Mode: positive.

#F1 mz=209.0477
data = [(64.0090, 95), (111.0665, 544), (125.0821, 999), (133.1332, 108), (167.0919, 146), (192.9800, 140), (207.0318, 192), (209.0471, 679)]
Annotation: By mass alone: 111.0665 C4H7N4+. No confident formula. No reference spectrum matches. tR 17.9 min.

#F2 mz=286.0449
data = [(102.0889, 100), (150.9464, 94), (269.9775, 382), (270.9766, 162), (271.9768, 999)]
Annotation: Reads as inorganic or metal-containing ion. This scan alone may not settle the call. tR 18.0 min.

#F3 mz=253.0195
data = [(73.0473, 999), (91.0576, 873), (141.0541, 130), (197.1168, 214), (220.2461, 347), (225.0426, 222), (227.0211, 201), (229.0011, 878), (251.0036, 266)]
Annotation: Probably not a sample metabolite as such: iron adduct ion, FeC7H17O4S+. tR 18.0 min.

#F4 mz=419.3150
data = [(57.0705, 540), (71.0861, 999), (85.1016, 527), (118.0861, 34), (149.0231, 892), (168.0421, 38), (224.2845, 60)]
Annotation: By mass alone: 149.0231 C8H5O3+, 85.1016 C6H13+. No confident formula. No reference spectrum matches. tR 17.9 min.

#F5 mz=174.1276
data = [(88.0219, 206), (118.0654, 85, "C8H8N+ (loss of C4H8)"), (132.0808, 255, "C9H10N+ (loss of C3H6)"), (145.0882, 40, "C10H11N+•"), (158.0958, 41, "C11H12N+ (loss of CH4)"), (159.1034, 62, "C11H13N+•"), (174.1277, 999, "precursor")]
Annotation: [M+H]+ of C12H15N, probably 2,2,4-Trimethyl-1,2-dihydroquinoline, CC1=CC(C)(C)Nc2ccccc21. tR 17.9 min.
Candidates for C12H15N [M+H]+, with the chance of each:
- 2,2,4-Trimethyl-1,2-dihydroquinoline, CC1=CC(C)(C)Nc2ccccc21, p=83%
- none of these, p=17%

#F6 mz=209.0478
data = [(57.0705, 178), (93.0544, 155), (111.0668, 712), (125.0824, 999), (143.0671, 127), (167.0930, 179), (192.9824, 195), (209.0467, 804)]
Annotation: By mass alone: 111.0668 C4H7N4+, 93.0544 C3H9O3+. No confident formula. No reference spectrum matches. tR 18.0 min.

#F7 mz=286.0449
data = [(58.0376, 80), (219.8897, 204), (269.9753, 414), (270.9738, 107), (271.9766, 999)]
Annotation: Reads as inorganic or metal-containing ion. This scan alone may not settle the call. tR 17.8 min.

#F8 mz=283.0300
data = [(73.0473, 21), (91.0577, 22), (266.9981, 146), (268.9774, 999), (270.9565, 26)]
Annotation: Reads as inorganic or metal-containing ion. tR 17.9 min.

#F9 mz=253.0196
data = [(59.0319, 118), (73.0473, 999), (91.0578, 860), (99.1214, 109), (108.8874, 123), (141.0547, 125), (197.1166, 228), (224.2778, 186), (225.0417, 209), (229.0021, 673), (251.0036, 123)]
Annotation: Probably not a sample metabolite as such: iron adduct ion, FeC7H17O4S+. tR 17.9 min.

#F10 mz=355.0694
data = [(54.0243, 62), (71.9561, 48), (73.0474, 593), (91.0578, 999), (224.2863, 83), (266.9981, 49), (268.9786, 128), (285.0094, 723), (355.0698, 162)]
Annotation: Reads as siloxane background ion. tR 17.8 min.

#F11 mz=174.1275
data = [(68.8939, 36), (88.0221, 201), (118.0644, 58, "C8H8N+ (loss of C4H8)"), (132.0805, 214, "C9H10N+ (loss of C3H6)"), (145.0878, 56, "C10H11N+•"), (158.0962, 59, "C11H12N+ (loss of CH4)"), (159.1042, 115, "C11H13N+•"), (174.1276, 999, "precursor")]
Annotation: [M+H]+ of C12H15N, probably 2,2,4-Trimethyl-1,2-dihydroquinoline, CC1=CC(C)(C)Nc2ccccc21. tR 18.0 min.
Candidates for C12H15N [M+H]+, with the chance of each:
- 2,2,4-Trimethyl-1,2-dihydroquinoline, CC1=CC(C)(C)Nc2ccccc21, p=83%
- none of these, p=17%

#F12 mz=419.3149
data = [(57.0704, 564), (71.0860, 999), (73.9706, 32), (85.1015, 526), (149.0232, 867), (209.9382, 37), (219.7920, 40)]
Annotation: By mass alone: 149.0232 C8H5O3+, 85.1015 C6H13+, 71.0860 C5H11+. No confident formula. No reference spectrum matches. tR 17.9 min.

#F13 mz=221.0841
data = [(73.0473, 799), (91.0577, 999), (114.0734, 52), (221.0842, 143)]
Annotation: Reads as metal adduct ion. tR 17.9 min.

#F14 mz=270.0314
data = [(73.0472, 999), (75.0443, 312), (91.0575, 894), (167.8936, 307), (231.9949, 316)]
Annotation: Reads as siloxane background ion. tR 17.9 min.

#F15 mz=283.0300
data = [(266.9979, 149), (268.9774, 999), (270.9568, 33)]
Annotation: Reads as inorganic or metal-containing ion. tR 18.0 min.

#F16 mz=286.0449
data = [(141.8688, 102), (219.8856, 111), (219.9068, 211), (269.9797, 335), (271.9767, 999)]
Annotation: Reads as inorganic or metal-containing ion. tR 17.9 min.

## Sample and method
Organism: Synechococcus elongatus
Mass spectrometer: Q Exactive HF
Preparation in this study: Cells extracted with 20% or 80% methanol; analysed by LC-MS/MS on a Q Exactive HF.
Genotype: cutA knockout
Strain: PCC 7942
Extract: 20% methanol
Dataset: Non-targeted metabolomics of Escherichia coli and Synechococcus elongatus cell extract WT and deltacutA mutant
